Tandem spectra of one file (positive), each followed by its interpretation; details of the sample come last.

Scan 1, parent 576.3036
strong (>30%): 183.1492 [C10H19N2O+] 300.1917 [C14H26N3O4+] 211.1441 [C11H19N2O2+] 217.0972 [C12H13N2O2+] 86.0970 [C5H12N+] 277.1183 [C14H17N2O4+]
medium (5-30%): 120.0810 203.1390 [C9H19N2O3+] 249.1233 [C13H17N2O3+] 374.1711 [C19H24N3O5+] 340.1865 [C16H26N3O5+] 116.0708 [C5H10NO2+]
weak (<5%): 102.0554 [C4H8NO2+] 199.1077
What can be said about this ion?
C28H42N5O8+; most likely C28H41N5O8 as [M+H]+. No structure assigned. Confidence 0.82. tR 314 s.

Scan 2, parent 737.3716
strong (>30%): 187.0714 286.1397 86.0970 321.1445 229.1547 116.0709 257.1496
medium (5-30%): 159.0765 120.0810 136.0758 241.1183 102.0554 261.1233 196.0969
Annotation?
Formula candidates: C34H53N6O12+, score 0.08. Small ions: 159.0765 C6H11N2O3+, 136.0758 C8H10NO+, 116.0709 C5H10NO2+, 102.0554 C4H8NO2+, 86.0970 C5H12N+. Often a marker: 136.0758 (tyrosine immonium), 86.0970 (leucine or isoleucine immonium); isomers are possible. tR 327 s.

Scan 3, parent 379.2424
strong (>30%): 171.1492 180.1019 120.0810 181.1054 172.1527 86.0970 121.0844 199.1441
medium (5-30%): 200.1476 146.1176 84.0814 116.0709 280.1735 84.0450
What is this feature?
C20H32N3O4+; most likely C20H31N3O4 as [M+H]+. No structure assigned. What was isolated is the M+1 isotope of that ion. Confidence 0.90. tR 314 s.

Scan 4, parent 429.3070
strong (>30%): 86.0970 [C5H12N+]
medium (5-30%): 146.1176 [C7H16NO2+] 185.1285 [C9H17N2O2+] 157.1335 [C8H17N2O+] 143.1179 [C7H15N2O+] 171.1127 [C8H15N2O2+] 284.1967 [C14H26N3O3+] 245.1859 [C12H25N2O3+] 199.1804 [C11H23N2O+] 259.2015 [C13H27N2O3+] 120.0809
weak (<5%): 239.1752 [C13H23N2O2+] 116.0708 203.1389
Annotation?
C21H41N4O5+; most likely C21H40N4O5 as [M+H]+. No structure assigned. Confidence 0.87. tR 349 s.

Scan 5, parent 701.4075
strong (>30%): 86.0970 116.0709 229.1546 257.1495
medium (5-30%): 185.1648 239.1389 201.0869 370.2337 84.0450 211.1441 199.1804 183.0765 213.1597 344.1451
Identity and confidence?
Formula candidates: C41H54FN4O5+, score 0.41. Small ions: 116.0709 C5H10NO2+, 86.0970 C5H12N+, 84.0450 C4H6NO+. Often a marker: 86.0970 (leucine or isoleucine immonium), 84.0450 (glutamate or glutamine fragment); isomers are possible. tR 346 s.

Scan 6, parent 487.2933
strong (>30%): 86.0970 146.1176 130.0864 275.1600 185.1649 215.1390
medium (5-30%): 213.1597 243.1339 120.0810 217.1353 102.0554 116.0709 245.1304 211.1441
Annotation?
Small ions: 146.1176 C7H16NO2+, 130.0864 C6H12NO2+, 116.0709 C5H10NO2+, 102.0554 C4H8NO2+, 86.0970 C5H12N+. Often a marker: 86.0970 (leucine or isoleucine immonium); isomers are possible. tR 348 s.

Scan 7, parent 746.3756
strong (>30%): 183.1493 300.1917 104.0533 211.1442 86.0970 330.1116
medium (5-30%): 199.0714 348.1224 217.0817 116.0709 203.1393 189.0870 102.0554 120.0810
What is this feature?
Small ions: 116.0709 C5H10NO2+, 102.0554 C4H8NO2+, 86.0970 C5H12N+. Often a marker: 86.0970 (leucine or isoleucine immonium); isomers are possible. tR 305 s.

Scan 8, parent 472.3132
strong (>30%): 86.0970 [C5H12N+] 186.1237 [C8H16N3O2+] 214.1186 [C9H16N3O3+] 146.1176 [C7H16NO2+]
medium (5-30%): 259.2016 [C13H27N2O3+] 327.2026 [C15H27N4O4+] 169.0972 [C8H13N2O2+] 141.1022 [C7H13N2O+] 116.0709 [C5H10NO2+] 129.1024 [C6H13N2O+] 127.0867 [C6H11N2O+] 143.1179 [C7H15N2O+] 102.0554 [C4H8NO2+] 120.0811
Identity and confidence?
C22H42N5O6+; most likely C22H41N5O6 as [M+H]+. No structure assigned. This scan alone may not settle the call. Confidence 0.90. tR 326 s.

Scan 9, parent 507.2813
strong (>30%): 86.0970 [C5H12N+] 120.0810 176.0918 [C7H14NO4+] 116.0709 [C5H10NO2+]
medium (5-30%): 180.1019 [C10H14NO2+] 229.1546 [C11H21N2O3+] 144.0656 [C6H10NO3+] 323.1601 [C16H23N2O5+] 84.0450 [C4H6NO+] 157.1336 [C8H17N2O+] 171.1491 [C9H19N2O+] 309.1447 [C15H21N2O5+] 257.1494 [C12H21N2O4+] 136.0757 [C8H10NO+]
Best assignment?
C25H39N4O7+; most likely C25H38N4O7 as [M+H]+. No structure assigned. Likely class: Polypeptides. This scan alone may not settle the call. Confidence 0.91. tR 333 s.

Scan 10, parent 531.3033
strong (>30%): 86.0970 [C5H12N+] 176.0919 [C7H14NO4+] 243.1341 [C11H19N2O4+] 229.1548 [C11H21N2O3+]
medium (5-30%): 215.1391 [C10H19N2O3+] 116.0710 [C5H10NO2+] 183.1130 [C9H15N2O2+] 162.0762 [C6H12NO4+] 120.0811 84.0450 [C4H6NO+] 102.0555 [C4H8NO2+] 211.1443 [C11H19N2O2+] 257.1495 [C12H21N2O4+] 144.0656 [C6H10NO3+]
Identity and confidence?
Best ion formula, uncertain: C24H43N4O9+. Confidence 0.71. tR 321 s.

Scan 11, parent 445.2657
strong (>30%): 86.0969 [C5H12N+] 146.1175 [C7H16NO2+] 116.0708 [C5H10NO2+] 183.1128 [C9H15N2O2+]
medium (5-30%): 215.1389 [C10H19N2O3+] 243.1337 [C11H19N2O4+] 203.1389 [C9H19N2O3+] 117.0548 [C5H9O3+] 143.1179 [C7H15N2O+] 271.1650 [C13H23N2O4+] 84.0449 [C4H6NO+] 129.1023 [C6H13N2O+] 201.0869 [C8H13N2O4+] 300.1560 [C13H22N3O5+]
Which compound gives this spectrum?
C20H37N4O7+; most likely C20H36N4O7 as [M+H]+. No structure assigned. Confidence 0.84. tR 303 s.

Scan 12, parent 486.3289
strong (>30%): 86.0970 [C5H12N+]
medium (5-30%): 228.1342 [C10H18N3O3+] 279.1338 146.1176 [C7H16NO2+] 136.0757 [C8H10NO+] 199.1804 [C11H23N2O+] 260.1604 [C11H22N3O4+] 116.0709 [C5H10NO2+] 243.1340 [C11H19N2O4+] 120.0810 202.0861 [C12H12NO2+] 226.1071 [C11H16NO4+] 200.1393 [C9H18N3O2+] 227.1753 [C12H23N2O2+]
Annotation?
C23H44N5O6+; most likely C23H43N5O6 as [M+H]+. No structure assigned. This scan alone may not settle the call. Confidence 0.88. tR 327 s.

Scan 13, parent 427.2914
strong (>30%): 243.1703 [C12H23N2O3+] 130.0864 [C6H12NO2+] 86.0970 [C5H12N+]
medium (5-30%): 157.1336 [C8H17N2O+] 185.1285 [C9H17N2O2+] 146.1176 [C7H16NO2+] 120.0810 169.0972 [C8H13N2O2+] 183.1492 [C10H19N2O+] 116.0709 [C5H10NO2+] 141.1022 [C7H13N2O+]
weak (<5%): 84.0814 [C5H10N+] 84.0450 [C4H6NO+] 129.1024 [C6H13N2O+]
What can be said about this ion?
Best ion formula, uncertain: C21H39N4O5+. This ion alone may not settle the call. Confidence 0.80. tR 322 s.

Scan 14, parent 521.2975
strong (>30%): 86.0970 [C5H12N+] 120.0810 162.0761 [C6H12NO4+] 233.1648 [C14H21N2O+]
medium (5-30%): 261.1646 [C20H21+] 196.0968 [C10H14NO3+] 102.0554 [C4H8NO2+] 199.1805 [C11H23N2O+] 219.1493 [C13H19N2O+] 136.0758 [C8H10NO+] 227.1753 [C12H23N2O2+] 116.0709 [C5H10NO2+] 185.1649 [C10H21N2O+] 213.1597 [C11H21N2O2+]
Best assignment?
C26H41N4O7+; most likely C26H40N4O7 as [M+H]+. No structure assigned. This scan alone may not settle the call. Confidence 0.86. tR 336 s.

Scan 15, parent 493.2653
strong (>30%): 120.0809 86.0969 [C5H12N+] 215.1388 [C10H19N2O3+] 180.1018 [C10H14NO2+] 116.0708 [C5H10NO2+]
medium (5-30%): 243.1337 [C11H19N2O4+] 176.0917 [C7H14NO4+] 251.1388 [C13H19N2O3+] 183.1127 [C9H15N2O2+] 215.1040 84.0449 [C4H6NO+] 185.1284 [C9H17N2O2+] 144.0655 [C6H10NO3+] 157.1335 [C8H17N2O+]
Annotation?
Best ion formula, uncertain: C24H37N4O7+. Confidence 0.51. tR 328 s.

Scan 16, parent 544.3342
strong (>30%): 86.0970 [C5H12N+] 146.1176 [C7H16NO2+] 116.0709 [C5H10NO2+]
medium (5-30%): 84.0450 [C4H6NO+] 300.1550 [C13H22N3O5+] 129.1023 [C6H13N2O+] 185.1648 [C10H21N2O+] 271.1650 [C13H23N2O4+] 215.1388 [C10H19N2O3+] 84.0813 [C5H10N+] 102.0554 [C4H8NO2+] 120.0810 213.1595 [C11H21N2O2+] 127.0867 [C6H11N2O+]
Identity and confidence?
Best ion formula, uncertain: C25H46N5O8+. Confidence 0.59. tR 340 s.

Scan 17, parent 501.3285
strong (>30%): 86.0970 [C5H12N+] 176.0918 [C7H14NO4+] 289.1757 [C13H25N2O5+] 185.1649 [C10H21N2O+] 213.1597 [C11H21N2O2+]
medium (5-30%): 144.0656 [C6H10NO3+] 116.0709 [C5H10NO2+] 84.0450 [C4H6NO+] 257.1492 [C12H21N2O4+] 199.1804 [C11H23N2O+] 229.1546 [C11H21N2O3+] 227.1753 [C12H23N2O2+] 162.0761 [C6H12NO4+] 120.0811
Which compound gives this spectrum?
Best ion formula, uncertain: C24H45N4O7+. Confidence 0.65. tR 330 s.

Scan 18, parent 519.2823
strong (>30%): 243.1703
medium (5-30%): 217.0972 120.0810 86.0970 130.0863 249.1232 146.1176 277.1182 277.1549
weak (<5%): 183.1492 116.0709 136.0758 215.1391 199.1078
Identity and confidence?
Small ions: 146.1176 C7H16NO2+, 130.0863 C6H12NO2+, 86.0970 C5H12N+. tR 351 s.

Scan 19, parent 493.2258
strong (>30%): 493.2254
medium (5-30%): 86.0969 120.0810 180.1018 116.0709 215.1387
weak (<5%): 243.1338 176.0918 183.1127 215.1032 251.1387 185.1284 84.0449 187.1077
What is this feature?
Small ions: 116.0709 C5H10NO2+, 86.0969 C5H12N+, 84.0449 C4H6NO+. Often a marker: 86.0969 (leucine or isoleucine immonium), 84.0449 (glutamate or glutamine fragment); isomers are possible. tR 327 s.

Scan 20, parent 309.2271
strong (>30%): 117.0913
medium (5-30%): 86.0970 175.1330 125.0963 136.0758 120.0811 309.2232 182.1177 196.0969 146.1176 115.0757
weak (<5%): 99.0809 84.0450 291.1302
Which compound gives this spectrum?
Small ions: 146.1176 C7H16NO2+, 136.0758 C8H10NO+, 117.0913 C6H13O2+, 86.0970 C5H12N+. Often a marker: 86.0970 (leucine or isoleucine immonium); isomers are possible. tR 324 s.

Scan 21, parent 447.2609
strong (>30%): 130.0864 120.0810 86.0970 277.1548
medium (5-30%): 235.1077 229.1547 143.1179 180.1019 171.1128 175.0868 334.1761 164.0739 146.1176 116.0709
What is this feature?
Small ions: 171.1128 C8H15N2O2+, 146.1176 C7H16NO2+, 143.1179 C7H15N2O+, 130.0864 C6H12NO2+, 116.0709 C5H10NO2+, 86.0970 C5H12N+. Often a marker: 86.0970 (leucine or isoleucine immonium); isomers are possible. tR 309 s.

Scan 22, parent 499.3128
strong (>30%): 130.0864 [C6H12NO2+] 229.1547 [C11H21N2O3+] 257.1495 [C12H21N2O4+] 86.0970 [C5H12N+] 243.1703 [C12H23N2O3+]
medium (5-30%): 116.0709 [C5H10NO2+] 197.1286 [C10H17N2O2+] 211.1441 [C11H19N2O2+] 84.0450 [C4H6NO+] 129.1024 [C6H13N2O+] 120.0810 370.2337 [C18H32N3O5+] 183.1493 [C10H19N2O+] 271.1652 [C13H23N2O4+]
Annotation?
Best ion formula, uncertain: C24H43N4O7+. Confidence 0.65. tR 347 s.

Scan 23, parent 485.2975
strong (>30%): 86.0970 [C5H12N+] 162.0761 [C6H12NO4+] 185.1649 [C10H21N2O+] 213.1597 [C11H21N2O2+]
medium (5-30%): 275.1600 [C12H23N2O5+] 102.0554 [C4H8NO2+] 199.1805 [C11H23N2O+] 227.1754 [C12H23N2O2+] 120.0810 116.0709 [C5H10NO2+] 215.1391 [C10H19N2O3+] 261.1446 [C11H21N2O5+]
weak (<5%): 243.1335 [C11H19N2O4+] 84.0450
Annotation?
Best ion formula, uncertain: C23H41N4O7+. This ion alone may not settle the call. Confidence 0.55. tR 309 s.

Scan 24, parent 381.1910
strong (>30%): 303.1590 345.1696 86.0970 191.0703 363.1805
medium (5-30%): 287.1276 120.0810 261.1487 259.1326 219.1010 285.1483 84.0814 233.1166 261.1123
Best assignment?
Losses from the precursor: H2O to 363.1805, 2 H2O to 345.1696. Small ions: 86.0970 C5H12N+, 84.0814 C5H10N+. Often a marker: 86.0970 (leucine or isoleucine immonium); isomers are possible. tR 347 s.

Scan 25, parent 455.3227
strong (>30%): 243.1703 [C12H23N2O3+] 86.0970 [C5H12N+] 130.0864 [C6H12NO2+]
medium (5-30%): 185.1649 [C10H21N2O+] 213.1597 [C11H21N2O2+] 146.1176 [C7H16NO2+] 183.1492 [C10H19N2O+] 120.0810
weak (<5%): 211.1442 [C11H19N2O2+] 116.0709 84.0814 84.0450 227.1754 199.1803
What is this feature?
Best ion formula, uncertain: C23H43N4O5+. Confidence 0.86. tR 342 s.

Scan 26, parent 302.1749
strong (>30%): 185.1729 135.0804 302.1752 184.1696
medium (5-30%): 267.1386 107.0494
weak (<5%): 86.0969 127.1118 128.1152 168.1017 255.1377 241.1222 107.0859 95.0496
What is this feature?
Losses from the precursor: H2O + NH3 to 267.1386. Small ions: 135.0804 C9H11O+, 107.0494 C7H7O+. tR 343 s.

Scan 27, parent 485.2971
strong (>30%): 243.1713 [C12H23N2O3+] 130.0864 [C6H12NO2+] 86.0970 [C5H12N+] 215.1390 [C10H19N2O3+] 243.1348 [C11H19N2O4+]
medium (5-30%): 183.1129 [C9H15N2O2+] 120.0810 146.1176 [C7H16NO2+] 116.0709 [C5H10NO2+] 84.0814 [C5H10N+] 183.1489 [C10H19N2O+] 84.0450 [C4H6NO+] 102.0554 [C4H8NO2+] 129.1024 [C6H13N2O+]
Which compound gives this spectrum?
C23H41N4O7+; most likely C23H40N4O7 as [M+H]+. No structure assigned. Confidence 0.82. tR 341 s.

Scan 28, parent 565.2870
strong (>30%): 86.0969 [C5H12N+] 176.0917 [C7H14NO4+] 249.1233 [C13H17N2O3+] 120.0810 277.1181 [C14H17N2O4+] 116.0709 [C5H10NO2+] 217.0971 [C12H13N2O2+]
medium (5-30%): 289.1756 [C13H25N2O5+] 162.0760 [C6H12NO4+] 229.1546 [C11H21N2O3+] 144.0655 [C6H10NO3+] 263.1389 [C14H19N2O3+] 136.0757 [C8H10NO+] 257.1493 [C12H21N2O4+]
What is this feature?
C27H41N4O9+; most likely C27H40N4O9 as [M+H]+. No structure assigned. Confidence 0.79. tR 343 s.

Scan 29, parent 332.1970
strong (>30%): 159.0917 [C10H11N2+] 315.1701 [C18H23N2O3+ loss of NH3] 144.0808 [C10H10N+] 170.0600 [C11H8NO+]
medium (5-30%): 132.0809 [C9H10N+] 88.0398 [C3H6NO2+] 86.0970 [C5H12N+] 144.1016 [C7H14NO2+] 186.1124 [C9H16NO3+] 120.0810 146.1175 [C7H16NO2+]
weak (<5%): 130.0652 [C9H8N+] 255.1488 167.0701
Best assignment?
Likely COC(=O)C(CC(C)C)NC(=O)C(N)Cc1c[nH]c2ccccc12 or a close isomer (C18H25N3O3, [M+H]+). Likely class: Carboxylic acids and derivatives. Confidence 0.74. tR 340 s.
Structure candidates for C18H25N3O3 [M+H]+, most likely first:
  COC(=O)C(CC(C)C)NC(=O)C(N)Cc1c[nH]c2ccccc12 0.74
  something else 0.26

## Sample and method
Organism listed for the study: Lingulodinium
Instrument: Q Exactive
Setting: coastal pier, red tide bloom
Material: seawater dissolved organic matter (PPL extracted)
Method: positive mode
Title: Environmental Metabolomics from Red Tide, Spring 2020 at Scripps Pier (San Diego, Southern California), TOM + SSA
